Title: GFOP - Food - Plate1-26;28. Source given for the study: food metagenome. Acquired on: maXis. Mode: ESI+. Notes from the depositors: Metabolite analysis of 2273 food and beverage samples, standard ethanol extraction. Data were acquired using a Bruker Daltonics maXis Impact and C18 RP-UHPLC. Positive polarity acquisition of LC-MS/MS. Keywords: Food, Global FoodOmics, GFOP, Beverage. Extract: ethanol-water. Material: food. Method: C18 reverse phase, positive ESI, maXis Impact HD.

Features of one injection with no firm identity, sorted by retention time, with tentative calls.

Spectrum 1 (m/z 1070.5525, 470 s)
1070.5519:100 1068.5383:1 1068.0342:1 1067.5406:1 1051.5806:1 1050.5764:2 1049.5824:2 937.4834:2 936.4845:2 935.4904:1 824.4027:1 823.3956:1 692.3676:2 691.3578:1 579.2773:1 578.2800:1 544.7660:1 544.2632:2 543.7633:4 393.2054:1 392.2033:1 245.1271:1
Best ion formula, uncertain: C57H77N9NaO8S+. This ion alone may not settle the call.

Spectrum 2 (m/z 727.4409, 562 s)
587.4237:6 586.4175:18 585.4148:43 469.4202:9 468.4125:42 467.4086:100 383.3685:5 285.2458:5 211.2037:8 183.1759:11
Likely the lipid PI 26:0 (C35H67O13P, [M+H]+). Estimated probability 0.81.
Peak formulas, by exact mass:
  383.3685 C28H47+
  467.4086 C29H55O4+
  585.4148 C29H62O9P+

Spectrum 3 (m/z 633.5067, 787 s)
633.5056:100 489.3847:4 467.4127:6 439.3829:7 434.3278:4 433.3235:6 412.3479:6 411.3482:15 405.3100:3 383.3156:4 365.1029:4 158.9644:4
Composition C37H70NaO6+; not identified further. This scan alone may not settle the call.
